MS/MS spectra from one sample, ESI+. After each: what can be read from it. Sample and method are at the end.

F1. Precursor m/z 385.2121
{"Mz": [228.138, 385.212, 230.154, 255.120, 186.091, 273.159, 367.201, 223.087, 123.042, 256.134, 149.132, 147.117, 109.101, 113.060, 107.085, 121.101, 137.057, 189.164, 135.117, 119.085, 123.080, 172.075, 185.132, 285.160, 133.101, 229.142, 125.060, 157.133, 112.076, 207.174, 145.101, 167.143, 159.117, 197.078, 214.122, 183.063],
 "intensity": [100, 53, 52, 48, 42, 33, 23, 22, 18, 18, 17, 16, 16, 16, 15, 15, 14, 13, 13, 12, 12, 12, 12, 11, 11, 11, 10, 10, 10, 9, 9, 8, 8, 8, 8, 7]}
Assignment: Ion formula probably C22H29N2O4+. Confidence 0.77. It comes off at 4.8 min.

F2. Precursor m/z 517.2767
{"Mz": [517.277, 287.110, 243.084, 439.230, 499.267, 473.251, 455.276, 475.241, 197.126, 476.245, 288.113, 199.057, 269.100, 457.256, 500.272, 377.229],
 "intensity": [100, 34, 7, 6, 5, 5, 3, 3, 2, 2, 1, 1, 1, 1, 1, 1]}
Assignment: Fragment formulas: 287.110 C11H20NaO7+, 243.084 C9H16NaO6+. Likely formula C27H42O8 ([M+Na]+, ion C27H42NaO8+). Confidence 0.80. It comes off at 4.9 min.

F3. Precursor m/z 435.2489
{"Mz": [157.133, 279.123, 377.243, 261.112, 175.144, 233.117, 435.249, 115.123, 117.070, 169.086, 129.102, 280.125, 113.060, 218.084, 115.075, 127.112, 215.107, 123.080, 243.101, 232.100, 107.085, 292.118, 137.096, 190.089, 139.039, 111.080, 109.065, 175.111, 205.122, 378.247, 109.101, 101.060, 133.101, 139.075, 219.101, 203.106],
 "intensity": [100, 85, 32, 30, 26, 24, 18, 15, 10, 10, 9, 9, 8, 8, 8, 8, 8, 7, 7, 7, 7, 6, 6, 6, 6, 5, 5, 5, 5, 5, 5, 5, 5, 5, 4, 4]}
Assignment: Candidate ion formulas, none certain: C23H35N2O6+ (score 0.56, explains 96%). By mass alone: 157.133 C8H17N2O+, 129.102 C6H13N2O+, 127.112 C8H15O+, 117.070 C9H9+, 115.123 C6H15N2+, 115.075 C6H11O2+, 113.060 C6H9O2+, 107.085 C8H11+. It comes off at 4.9 min.

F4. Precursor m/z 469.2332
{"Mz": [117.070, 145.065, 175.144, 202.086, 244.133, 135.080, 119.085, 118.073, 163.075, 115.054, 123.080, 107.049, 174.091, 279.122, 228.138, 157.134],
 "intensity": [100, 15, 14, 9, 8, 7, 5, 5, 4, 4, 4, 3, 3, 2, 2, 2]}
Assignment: Ion formula probably C26H33N2O6+. Confidence 0.83. It comes off at 4.9 min.

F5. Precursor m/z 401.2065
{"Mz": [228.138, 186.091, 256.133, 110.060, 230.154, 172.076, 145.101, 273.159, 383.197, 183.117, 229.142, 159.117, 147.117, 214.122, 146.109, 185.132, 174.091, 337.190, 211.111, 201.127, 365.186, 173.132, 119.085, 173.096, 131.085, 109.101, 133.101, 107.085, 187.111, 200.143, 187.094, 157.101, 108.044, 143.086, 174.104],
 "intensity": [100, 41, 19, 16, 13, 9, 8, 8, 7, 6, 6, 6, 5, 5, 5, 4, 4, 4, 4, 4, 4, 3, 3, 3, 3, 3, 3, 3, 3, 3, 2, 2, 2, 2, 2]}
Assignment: Likely formula C22H28N2O5 ([M+H]+, ion C22H29N2O5+). Confidence 0.85. It comes off at 4.9 min.

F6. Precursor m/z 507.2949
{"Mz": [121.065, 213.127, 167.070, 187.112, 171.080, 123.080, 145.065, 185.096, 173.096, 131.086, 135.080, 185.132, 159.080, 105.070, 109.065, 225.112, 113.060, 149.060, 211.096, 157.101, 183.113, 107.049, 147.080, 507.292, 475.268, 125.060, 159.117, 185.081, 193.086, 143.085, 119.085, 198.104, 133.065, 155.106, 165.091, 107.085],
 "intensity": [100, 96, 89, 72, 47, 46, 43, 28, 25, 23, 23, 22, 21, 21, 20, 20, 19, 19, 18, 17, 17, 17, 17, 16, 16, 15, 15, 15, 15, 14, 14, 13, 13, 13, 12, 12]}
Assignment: Peaks explained: 213.127 C15H17O+, 121.065 C8H9O+. Ion formula probably C28H43O8+. Confidence 0.80. It comes off at 4.9 min.

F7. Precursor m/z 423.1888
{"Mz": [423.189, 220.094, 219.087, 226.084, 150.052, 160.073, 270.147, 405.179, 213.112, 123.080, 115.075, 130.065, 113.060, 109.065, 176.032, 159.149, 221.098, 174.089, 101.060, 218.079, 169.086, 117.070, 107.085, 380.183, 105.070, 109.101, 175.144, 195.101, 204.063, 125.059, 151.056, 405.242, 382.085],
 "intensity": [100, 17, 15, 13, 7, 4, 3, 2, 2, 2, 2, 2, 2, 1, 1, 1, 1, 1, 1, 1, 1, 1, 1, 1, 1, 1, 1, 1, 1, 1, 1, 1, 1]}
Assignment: Main product ions: 226.084 C12H13NNaO2+, 220.094 C10H15NNaO3+, 160.073 C8H11NNaO+, 150.052 C6H9NNaO2+. Ion formula probably C22H28N2NaO5+. Confidence 0.79. It comes off at 4.9 min.
Ranked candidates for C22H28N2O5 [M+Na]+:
  Reserpic acid, COc1ccc2c3c([nH]c2c1)C1CC2C(CC(O)C(OC)C2C(=O)O)CN1CC3: 15%
  not listed: 85%

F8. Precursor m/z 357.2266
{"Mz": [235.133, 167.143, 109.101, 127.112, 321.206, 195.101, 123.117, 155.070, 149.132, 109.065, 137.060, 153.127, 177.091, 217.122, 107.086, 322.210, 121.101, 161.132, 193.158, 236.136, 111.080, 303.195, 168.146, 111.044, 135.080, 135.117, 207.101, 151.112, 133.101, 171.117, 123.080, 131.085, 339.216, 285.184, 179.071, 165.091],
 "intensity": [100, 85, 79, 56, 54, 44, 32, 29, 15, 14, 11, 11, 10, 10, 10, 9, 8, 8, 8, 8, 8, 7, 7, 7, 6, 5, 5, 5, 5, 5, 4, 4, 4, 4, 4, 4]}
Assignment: Ion formula probably C19H33O6+. Confidence 0.57. It comes off at 5.0 min.

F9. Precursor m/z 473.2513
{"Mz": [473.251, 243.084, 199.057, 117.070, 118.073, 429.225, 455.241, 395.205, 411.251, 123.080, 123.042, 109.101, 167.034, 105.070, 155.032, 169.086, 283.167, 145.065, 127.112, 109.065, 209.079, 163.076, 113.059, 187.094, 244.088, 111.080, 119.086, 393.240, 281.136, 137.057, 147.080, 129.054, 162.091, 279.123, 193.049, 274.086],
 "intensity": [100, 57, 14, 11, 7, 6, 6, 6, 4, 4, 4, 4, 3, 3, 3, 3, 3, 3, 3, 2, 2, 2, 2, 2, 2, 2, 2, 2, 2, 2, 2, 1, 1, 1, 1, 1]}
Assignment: Candidate ion formulas, none certain: C25H38NaO7+ (score 0.17, explains 94%). Neutral losses: H2O to 455.241, C6H6 to 395.205. By mass alone: 117.070 C9H9+, 109.101 C8H13+, 105.070 C8H9+. It comes off at 5.0 min.

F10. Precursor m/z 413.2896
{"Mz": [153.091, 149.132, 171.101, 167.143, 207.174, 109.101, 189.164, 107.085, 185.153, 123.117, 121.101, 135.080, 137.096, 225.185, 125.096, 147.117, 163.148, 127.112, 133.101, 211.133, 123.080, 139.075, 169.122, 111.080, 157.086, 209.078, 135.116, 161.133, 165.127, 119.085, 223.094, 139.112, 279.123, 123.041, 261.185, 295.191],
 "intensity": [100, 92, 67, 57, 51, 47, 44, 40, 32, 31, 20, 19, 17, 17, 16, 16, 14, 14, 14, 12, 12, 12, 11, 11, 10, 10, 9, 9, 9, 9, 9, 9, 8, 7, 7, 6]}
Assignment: Ion formula probably C23H41O6+. Confidence 0.59. It comes off at 5.0 min.

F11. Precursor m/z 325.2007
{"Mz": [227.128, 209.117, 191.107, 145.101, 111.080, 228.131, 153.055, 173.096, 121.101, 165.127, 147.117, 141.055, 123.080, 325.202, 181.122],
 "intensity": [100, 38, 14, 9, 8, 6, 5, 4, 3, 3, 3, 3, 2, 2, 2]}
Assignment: Ion formula probably C18H29O5+. Confidence 0.68. It comes off at 5.0 min.

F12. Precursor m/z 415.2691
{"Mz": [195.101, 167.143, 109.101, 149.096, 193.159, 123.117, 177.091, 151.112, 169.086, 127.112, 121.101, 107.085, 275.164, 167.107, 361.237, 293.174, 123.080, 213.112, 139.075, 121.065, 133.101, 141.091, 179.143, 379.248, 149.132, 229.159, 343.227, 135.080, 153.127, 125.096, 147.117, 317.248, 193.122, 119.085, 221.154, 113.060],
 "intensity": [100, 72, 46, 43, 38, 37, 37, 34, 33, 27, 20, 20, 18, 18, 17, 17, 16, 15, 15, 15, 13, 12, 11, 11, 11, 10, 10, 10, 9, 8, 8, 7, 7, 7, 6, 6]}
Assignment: Candidate ion formulas, none certain: C22H39O7+ (score 0.78, explains 92%). If right, neutral C22H38O7, [M+H]+. If C22H39O7+: fragment formulas: 195.101 C11H15O3+, 167.143 C11H19O+. Neutral losses: 2 H2O to 379.248, 3 H2O to 361.237. It comes off at 5.0 min.

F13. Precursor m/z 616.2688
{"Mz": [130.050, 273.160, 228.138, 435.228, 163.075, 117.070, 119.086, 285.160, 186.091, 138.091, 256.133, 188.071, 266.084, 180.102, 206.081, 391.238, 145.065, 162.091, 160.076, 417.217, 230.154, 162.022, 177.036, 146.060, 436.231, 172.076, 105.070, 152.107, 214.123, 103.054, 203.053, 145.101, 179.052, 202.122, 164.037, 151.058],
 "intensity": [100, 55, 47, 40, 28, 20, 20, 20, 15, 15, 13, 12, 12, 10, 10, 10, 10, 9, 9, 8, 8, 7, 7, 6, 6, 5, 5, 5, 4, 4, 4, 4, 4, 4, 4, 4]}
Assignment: Ion formula probably C31H42N3O8S+. Confidence 0.57. It comes off at 5.1 min.

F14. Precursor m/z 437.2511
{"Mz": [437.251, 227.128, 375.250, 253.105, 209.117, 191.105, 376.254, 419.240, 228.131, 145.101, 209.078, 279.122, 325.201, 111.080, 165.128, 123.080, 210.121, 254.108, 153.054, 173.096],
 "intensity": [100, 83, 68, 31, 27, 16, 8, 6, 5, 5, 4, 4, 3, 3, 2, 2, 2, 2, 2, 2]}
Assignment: By mass alone: 145.101 C11H13+. It comes off at 5.1 min.

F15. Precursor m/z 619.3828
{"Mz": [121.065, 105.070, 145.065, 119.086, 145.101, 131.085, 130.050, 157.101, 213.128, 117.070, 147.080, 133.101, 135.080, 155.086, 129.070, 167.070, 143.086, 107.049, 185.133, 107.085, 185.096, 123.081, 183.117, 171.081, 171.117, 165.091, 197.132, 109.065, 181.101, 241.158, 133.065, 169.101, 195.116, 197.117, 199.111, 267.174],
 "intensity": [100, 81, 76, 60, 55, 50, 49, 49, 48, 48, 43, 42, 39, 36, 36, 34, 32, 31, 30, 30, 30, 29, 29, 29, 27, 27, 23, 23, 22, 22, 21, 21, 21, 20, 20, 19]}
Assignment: Candidate ion formulas, none certain: C35H55O9+ (score 0.82, explains 95%). By mass alone: 157.101 C12H13+, 145.101 C11H13+, 131.085 C10H11+, 121.065 C8H9O+, 119.086 C9H11+, 117.070 C9H9+, 105.070 C8H9+. It comes off at 5.1 min.

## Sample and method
Species: Streptomyces sp.
Acquired on: Q Exactive
Time: 14 days
Medium: ISP-2 agar
Material: culture extract
Extract: methanol
Method: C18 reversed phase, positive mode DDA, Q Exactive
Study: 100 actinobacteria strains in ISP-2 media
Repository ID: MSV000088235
